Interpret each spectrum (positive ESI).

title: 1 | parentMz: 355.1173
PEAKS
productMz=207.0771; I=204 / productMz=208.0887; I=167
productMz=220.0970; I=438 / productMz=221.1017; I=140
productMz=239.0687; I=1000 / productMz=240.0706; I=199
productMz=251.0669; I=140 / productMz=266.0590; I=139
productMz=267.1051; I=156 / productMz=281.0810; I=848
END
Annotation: Ion formula C20H19O6+; adduct and structure open. This scan alone may not settle the call. Retention 3.7 min.

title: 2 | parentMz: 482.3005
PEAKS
productMz=126.0904; I=90 / productMz=375.2049; I=86
productMz=379.2044; I=65; annotation=C23H27N2O3+ / productMz=393.2122; I=75
productMz=433.2505; I=864; annotation=C27H33N2O3+ / productMz=434.2520; I=328
productMz=451.2595; I=1000; annotation=C27H35N2O4+ / productMz=452.2610; I=247
productMz=453.2638; I=83 / productMz=482.3021; I=454; annotation=C28H40N3O4+ (precursor)
END
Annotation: Ion formula probably C28H40N3O4+. Retention 4.0 min.
Chance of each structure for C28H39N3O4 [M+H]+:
  Citrinadin B, CNC12CN3C(C)CCCC3CC1(O)C(C)(C)C1(C2)C(=O)Nc2c(C(=O)C3OC3(C)C)cccc21: 34%
  something else: 66%

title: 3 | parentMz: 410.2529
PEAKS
productMz=117.0341; I=65; annotation=C8H5O+ / productMz=119.0521; I=70
productMz=145.0289; I=313; annotation=C9H5O2+ / productMz=147.0454; I=314; annotation=C9H7O2+
productMz=147.1181; I=65; annotation=C11H15+ / productMz=177.0550; I=1000; annotation=C10H9O3+
productMz=178.0598; I=145 / productMz=235.1440; I=103
productMz=243.2124; I=81; annotation=C18H27+ / productMz=289.2143; I=63
END
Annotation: Ion formula probably C22H36NO6+. Retention 3.7 min.
Chance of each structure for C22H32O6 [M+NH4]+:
  COc1cc(C=CC(=O)OCCCCCCCCCCCC(=O)O)ccc1O (in silico): 15%
  something else: 85%

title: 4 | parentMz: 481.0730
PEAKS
productMz=141.0307; I=180; annotation=C5H5N2O3+ / productMz=165.0567; I=88
productMz=178.0648; I=213; annotation=C13H8N+ / productMz=181.0900; I=79
productMz=216.0495; I=74; annotation=C12H10NOS+ / productMz=221.0711; I=90; annotation=C14H9N2O+
productMz=231.0150; I=1000 / productMz=232.0174; I=100
productMz=251.0713; I=251 / productMz=432.1641; I=86
END
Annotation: C20H21N2O8S2+; most likely C20H20N2O8S2 as [M+H]+. No structure assigned. This scan alone may not settle the call. Retention 4.1 min.
Chance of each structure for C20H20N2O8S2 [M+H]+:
  Gliovirin, COc1ccc(C2SSC34CC56OC5C=CC(O)C6ON3C(=O)C2NC4=O)c(O)c1OC: 13%
  COc1ccc(C2SC3NC(=O)C4(CC56OC5C=CC(O)C6ON4C3=O)S2)c(O)c1OC: 4%
  something else: 83%

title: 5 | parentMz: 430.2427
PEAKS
productMz=102.0919; I=119; annotation=C5H12NO+ / productMz=115.0420; I=89
productMz=123.1161; I=83 / productMz=159.0653; I=248; annotation=C7H11O4+ from *CCOC(=O)CCC(=O)OC
productMz=176.0892; I=40 / productMz=216.1233; I=1000; annotation=C10H18NO4+
productMz=217.1266; I=137 / productMz=242.1375; I=59
productMz=268.0956; I=38 / productMz=430.2445; I=65; annotation=C21H36NO8+ (precursor)
END
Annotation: [M+H]+ of C21H35NO8, probably COC(=O)CCC(=O)OCCN1C(C)(C)CC(OC(=O)CCC(=O)OC)CC1(C)C. Likely class: Carboxylic acids and derivatives. Retention 3.3 min.
Chance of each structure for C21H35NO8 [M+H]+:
  COC(=O)CCC(=O)OCCN1C(C)(C)CC(OC(=O)CCC(=O)OC)CC1(C)C: 76%
  something else: 24%

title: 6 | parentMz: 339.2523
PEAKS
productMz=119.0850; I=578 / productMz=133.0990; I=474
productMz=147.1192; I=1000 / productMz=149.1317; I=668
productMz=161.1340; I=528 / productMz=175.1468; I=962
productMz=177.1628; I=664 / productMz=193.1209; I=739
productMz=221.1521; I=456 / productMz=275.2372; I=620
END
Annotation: Ion formula probably C20H35O4+. This ion alone may not settle the call. Retention 4.4 min.

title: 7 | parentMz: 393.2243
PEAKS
productMz=121.1037; I=111 / productMz=145.1021; I=195; annotation=C11H13+
productMz=163.1111; I=147 / productMz=173.1360; I=138
productMz=193.1232; I=102; annotation=C12H17O2+ / productMz=229.1936; I=508
productMz=257.1888; I=558; annotation=C16H26NaO+ / productMz=275.2013; I=592; annotation=C18H27O2+
productMz=375.2095; I=146 / productMz=393.2236; I=1000; annotation=C20H34NaO6+ (precursor)
END
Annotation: C20H34NaO6+; most likely C20H34O6 as [M+Na]+. No structure assigned. Retention 4.1 min.
Chance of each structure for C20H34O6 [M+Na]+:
  grayanotoxin III, CC1(O)CC23CC(O)C4(O)C(CC(O)C4(C)C)C(C)(O)C2CCC1C3O: 17%
  CC1(O)CC23CC1CCC2C(C)(O)C1CC(O)C(C)(C)C1(O)C(O)C3O: 4%
  CC1(O)C2CCC3(O)CC2(CC(O)C2(O)C1CC(O)C2(C)C)CC3(C)O: 4%
  CC1CCC2C(C)(CO)C(O)CCC2(C)C12CCC(CO)(CC(=O)O)O2: 3%
  something else: 72%

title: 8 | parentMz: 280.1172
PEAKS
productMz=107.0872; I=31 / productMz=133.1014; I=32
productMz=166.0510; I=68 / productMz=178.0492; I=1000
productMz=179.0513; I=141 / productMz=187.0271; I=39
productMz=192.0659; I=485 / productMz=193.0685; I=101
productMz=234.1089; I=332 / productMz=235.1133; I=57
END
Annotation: Ion formula C14H18NO5+; adduct and structure open. This scan alone may not settle the call. Retention 3.6 min.

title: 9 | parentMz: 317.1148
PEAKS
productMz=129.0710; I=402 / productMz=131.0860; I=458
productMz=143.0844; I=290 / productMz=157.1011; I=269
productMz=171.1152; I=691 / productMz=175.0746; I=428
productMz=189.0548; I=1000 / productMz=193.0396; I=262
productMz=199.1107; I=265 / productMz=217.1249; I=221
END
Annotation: Ion formula probably C15H22ClO5+. This ion alone may not settle the call. Retention 4.3 min.

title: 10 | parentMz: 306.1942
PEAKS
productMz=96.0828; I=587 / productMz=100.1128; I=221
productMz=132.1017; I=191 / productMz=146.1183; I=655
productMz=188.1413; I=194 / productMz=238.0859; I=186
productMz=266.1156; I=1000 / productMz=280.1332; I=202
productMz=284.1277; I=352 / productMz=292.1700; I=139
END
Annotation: Low-mass fragments fit 146.1183 C7H16NO2+, 100.1128 C6H14N+. Retention 3.4 min.

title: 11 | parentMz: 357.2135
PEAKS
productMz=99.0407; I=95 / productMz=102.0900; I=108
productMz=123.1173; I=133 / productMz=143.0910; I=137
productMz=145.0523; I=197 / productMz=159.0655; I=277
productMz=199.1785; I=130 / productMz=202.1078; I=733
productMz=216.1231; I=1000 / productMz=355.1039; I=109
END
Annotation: Likely magnesium adduct ion: MgC17H34N2O2Cl+. Retention 3.3 min.

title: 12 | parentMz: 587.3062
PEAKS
productMz=116.0708; I=95; annotation=C5H10NO2+ / productMz=202.1198; I=42; annotation=C8H16N3O3+
productMz=213.1249; I=1000; annotation=C10H17N2O3+ / productMz=214.1270; I=111
productMz=232.0976; I=67; annotation=C13H14NO3+ / productMz=234.1122; I=827; annotation=C13H16NO3+
productMz=235.1139; I=102 / productMz=262.1071; I=442; annotation=C14H16NO4+
productMz=263.1125; I=87 / productMz=558.0181; I=66
END
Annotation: C30H43N4O8+; most likely C30H42N4O8 as [M+H]+. No structure assigned. This ion alone may not settle the call. Retention 4.0 min.

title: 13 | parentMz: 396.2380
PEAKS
productMz=121.1031; I=198 / productMz=145.1003; I=318
productMz=147.1169; I=156; annotation=C11H15+ / productMz=159.1169; I=225; annotation=C12H15+
productMz=163.1121; I=182; annotation=C11H15O+ / productMz=173.1324; I=212; annotation=C13H17+
productMz=193.1201; I=149 / productMz=229.1965; I=834; annotation=C17H25+
productMz=257.1902; I=1000; annotation=C18H25O+ / productMz=275.2007; I=477; annotation=C18H27O2+
END
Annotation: Ion formula probably C21H34NO6+. Retention 4.1 min.

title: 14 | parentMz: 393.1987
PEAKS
productMz=145.1008; I=79; annotation=C11H13+ / productMz=166.0473; I=178; annotation=C6H9NNaO3+
productMz=173.1331; I=127; annotation=C13H17+ / productMz=178.0507; I=464; annotation=C9H8NO3+
productMz=179.0547; I=81 / productMz=234.1108; I=1000; annotation=C11H17NNaO3+
productMz=235.1145; I=197 / productMz=271.2073; I=209
productMz=273.2216; I=101 / productMz=391.2093; I=201
END
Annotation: Ion formula probably C18H30N2NaO6+. Retention 3.8 min.
Chance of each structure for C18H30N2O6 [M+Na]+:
  Cystargolide A, CCC(C)C(NC(=O)C(NC(=O)C1OC(=O)C1C(C)C)C(C)C)C(=O)O: 38%
  something else: 62%

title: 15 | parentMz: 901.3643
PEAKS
productMz=277.1784; I=137; annotation=C15H26NaO3+ / productMz=278.1758; I=52; annotation=C16H24NO3+
productMz=279.1949; I=66 / productMz=395.1616; I=46
productMz=418.2088; I=38 / productMz=424.1638; I=53; annotation=C24H23N3NaO3+
productMz=570.0307; I=38 / productMz=622.0360; I=37
productMz=899.3433; I=76 / productMz=901.3666; I=1000; annotation=C48H54N4NaO12+ (precursor)
END
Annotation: Ion formula probably C48H54N4NaO12+. This ion alone may not settle the call. Retention 4.1 min.

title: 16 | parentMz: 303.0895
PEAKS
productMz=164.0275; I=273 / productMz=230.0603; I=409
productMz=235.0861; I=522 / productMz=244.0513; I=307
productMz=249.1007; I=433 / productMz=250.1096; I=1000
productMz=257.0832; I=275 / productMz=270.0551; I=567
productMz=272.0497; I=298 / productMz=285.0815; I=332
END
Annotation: Precursor loses CH5N to 272.0497. Formula candidates: C16H16ClN2O2+ 0.77. The first would be C16H15ClN2O2 as [M+H]+. If C16H16ClN2O2+: peaks explained: 257.0832 C15H14ClN2+, 235.0861 C15H11N2O+, 164.0275 C9H7ClN+. Retention 3.3 min.

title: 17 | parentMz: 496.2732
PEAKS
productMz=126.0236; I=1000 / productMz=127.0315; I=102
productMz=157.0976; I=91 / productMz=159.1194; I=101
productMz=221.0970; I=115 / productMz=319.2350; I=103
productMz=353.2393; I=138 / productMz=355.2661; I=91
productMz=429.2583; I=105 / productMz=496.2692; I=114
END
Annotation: Ion formula C26H42NO6S+; adduct and structure open. This scan alone may not settle the call. Much of the strong signal is not assigned to this ion. Retention 4.2 min.

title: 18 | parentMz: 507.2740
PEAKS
productMz=119.0807; I=108 / productMz=155.0791; I=143
productMz=210.0913; I=108; annotation=C14H12NO+ / productMz=221.1030; I=137; annotation=C10H13N4O2+
productMz=235.1221; I=178 / productMz=253.1343; I=321; annotation=C16H17N2O+
productMz=254.1428; I=1000; annotation=C16H18N2O+• / productMz=255.1475; I=169
productMz=293.1265; I=262 / productMz=507.2816; I=112; annotation=C32H35N4O2+ (precursor)
END
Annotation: Ion formula probably C32H35N4O2+. This scan alone may not settle the call. Retention 3.3 min.

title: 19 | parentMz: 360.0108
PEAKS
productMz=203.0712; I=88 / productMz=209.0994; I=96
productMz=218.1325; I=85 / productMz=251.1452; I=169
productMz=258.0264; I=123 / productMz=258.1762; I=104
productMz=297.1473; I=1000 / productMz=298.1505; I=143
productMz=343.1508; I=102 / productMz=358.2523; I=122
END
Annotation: No confident match or formula. Retention 3.5 min.

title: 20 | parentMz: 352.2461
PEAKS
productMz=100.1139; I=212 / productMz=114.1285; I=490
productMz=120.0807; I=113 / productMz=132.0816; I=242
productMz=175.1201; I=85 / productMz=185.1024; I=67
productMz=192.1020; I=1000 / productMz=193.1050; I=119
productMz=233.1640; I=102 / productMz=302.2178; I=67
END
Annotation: Low-mass fragments fit 132.0816 C9H10N+, 120.0807 C8H10N+, 114.1285 C7H16N+. Formula candidates: C20H34NO4+ 0.31. Retention 3.5 min.

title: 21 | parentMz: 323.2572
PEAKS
productMz=109.1005; I=365; annotation=C8H13+ / productMz=121.1025; I=382; annotation=C9H13+
productMz=135.1166; I=462; annotation=C10H15+ / productMz=147.1178; I=283; annotation=C11H15+
productMz=149.1320; I=1000; annotation=C11H17+ / productMz=161.1301; I=226
productMz=163.1496; I=270 / productMz=177.1650; I=252; annotation=C13H21+
productMz=181.1216; I=203 / productMz=277.2521; I=396; annotation=C19H33O+
END
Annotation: [M+H]+ of C20H34O3, probably Imbricatolic Acid, C=C1CCC2C(C)(C(=O)O)CCCC2(C)C1CCC(C)CCO. Likely class: Prenol lipids. Retention 4.4 min.
Chance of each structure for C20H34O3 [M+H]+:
  Imbricatolic Acid, C=C1CCC2C(C)(C(=O)O)CCCC2(C)C1CCC(C)CCO: 77%
  CC1=CCC2C(C)(C)CCCC2(C(=O)O)C1CCC(C)CCO: 4%
  something else: 19%

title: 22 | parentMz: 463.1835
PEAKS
productMz=159.1175; I=36; annotation=C12H15+ / productMz=184.0136; I=86; annotation=C9H5NaO3+•
productMz=199.0365; I=32 / productMz=220.0955; I=156; annotation=C10H15NNaO3+
productMz=261.1440; I=35 / productMz=275.0782; I=63
productMz=287.1388; I=59 / productMz=426.1695; I=34
productMz=447.1681; I=37; annotation=C24H26NNaO6+• / productMz=463.1830; I=1000; annotation=C24H28N2NaO6+ (precursor)
END
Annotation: [M+Na]+ of C24H28N2O6, probably Diferuloyl putrescine, COc1cc(C=CC(=O)NCCCCNC(=O)C=Cc2ccc(O)c(OC)c2)ccc1O. Likely class: Cinnamic acids and derivatives. This ion alone may not settle the call. Retention 3.6 min.

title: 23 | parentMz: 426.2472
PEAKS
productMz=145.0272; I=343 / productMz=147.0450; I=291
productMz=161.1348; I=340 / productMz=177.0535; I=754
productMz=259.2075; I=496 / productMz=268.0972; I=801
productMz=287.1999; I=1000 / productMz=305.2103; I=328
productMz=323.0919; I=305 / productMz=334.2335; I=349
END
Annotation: Ion formula probably C22H36NO7+. This scan alone may not settle the call. Retention 4.1 min.

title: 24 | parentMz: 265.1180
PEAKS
productMz=108.0828; I=293 / productMz=132.0876; I=97
productMz=134.0605; I=140; annotation=C8H8NO+ / productMz=160.0763; I=1000; annotation=C10H10NO+
productMz=161.0786; I=121 / productMz=164.0692; I=114
productMz=170.0591; I=408 / productMz=171.0646; I=84
productMz=188.0709; I=321; annotation=C11H10NO2+ / productMz=206.0819; I=85; annotation=C11H12NO3+
END
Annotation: Ion formula probably C13H17N2O4+. Retention 3.5 min.

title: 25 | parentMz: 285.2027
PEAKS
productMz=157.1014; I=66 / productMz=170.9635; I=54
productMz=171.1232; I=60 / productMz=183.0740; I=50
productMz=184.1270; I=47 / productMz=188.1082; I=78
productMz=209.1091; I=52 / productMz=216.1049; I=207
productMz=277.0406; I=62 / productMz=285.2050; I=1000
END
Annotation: Unassigned. Retention 3.5 min.

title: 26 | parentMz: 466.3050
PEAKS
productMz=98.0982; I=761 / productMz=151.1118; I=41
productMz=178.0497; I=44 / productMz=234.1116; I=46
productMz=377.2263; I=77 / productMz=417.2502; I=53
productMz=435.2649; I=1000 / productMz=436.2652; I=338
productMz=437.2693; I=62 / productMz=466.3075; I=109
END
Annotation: C28H40N3O3+; most likely C28H39N3O3 as [M+H]+. No structure assigned. Retention 4.0 min.

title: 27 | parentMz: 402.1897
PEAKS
productMz=145.0640; I=243 / productMz=150.0430; I=142
productMz=163.0487; I=204 / productMz=213.1040; I=141
productMz=241.0957; I=1000; annotation=C11H15NO5+• / productMz=242.0995; I=257
productMz=253.1590; I=338; annotation=C18H21O+ / productMz=299.1288; I=151; annotation=C18H19O4+
productMz=299.1649; I=783; annotation=C19H23O3+ / productMz=300.1656; I=188
END
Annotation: C22H28NO6+; most likely C22H27NO6 as [M+H]+. No structure assigned. This scan alone may not settle the call. Retention 4.1 min.

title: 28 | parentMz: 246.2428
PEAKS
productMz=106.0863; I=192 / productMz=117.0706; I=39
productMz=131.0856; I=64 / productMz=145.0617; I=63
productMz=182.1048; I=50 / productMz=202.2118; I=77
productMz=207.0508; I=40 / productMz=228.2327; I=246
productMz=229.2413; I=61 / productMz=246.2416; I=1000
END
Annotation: Precursor loses H2O to 228.2327. Low-mass fragments fit 106.0863 C4H12NO2+. Retention 4.3 min.

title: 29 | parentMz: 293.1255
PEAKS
productMz=236.0554; I=1000; annotation=C12H9N2NaO2+• / productMz=237.0588; I=167
productMz=293.1254; I=567; annotation=C16H18N2NaO2+ (precursor)
END
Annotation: [M+Na]+ of C16H18N2O2, probably Quinolactacin A, CCC(C)C1N=C(O)c2c1n(C)c1ccccc1c2=O. Retention 3.4 min.
Chance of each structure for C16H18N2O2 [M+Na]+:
  Quinolactacin A, CCC(C)C1N=C(O)c2c1n(C)c1ccccc1c2=O: 74%
  Quinolactacin E, CC(C)CC1NC(=O)c2c1n(C)c1ccccc1c2=O: 4%
  something else: 22%

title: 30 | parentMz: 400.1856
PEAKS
productMz=133.9712; I=109 / productMz=151.0455; I=99
productMz=163.1161; I=94 / productMz=195.0930; I=80; annotation=C13H11N2+
productMz=213.1120; I=62; annotation=C11H17O4+ / productMz=223.0865; I=121; annotation=C14H11N2O+
productMz=224.0710; I=147; annotation=C14H10NO2+ / productMz=241.0967; I=1000; annotation=C14H13N2O2+
productMz=242.0977; I=178 / productMz=299.1603; I=115
END
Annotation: C21H26N3O5+; most likely C21H25N3O5 as [M+H]+. No structure assigned. Retention 4.2 min.

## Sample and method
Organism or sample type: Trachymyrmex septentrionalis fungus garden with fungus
Mass spectrometer: maXis
Sample: extract: dichloromethane-methanol 2:1; strain: JKS1884; material: fungus garden; method: C18 reverse phase, ESI positive, maXis Q-TOF
Data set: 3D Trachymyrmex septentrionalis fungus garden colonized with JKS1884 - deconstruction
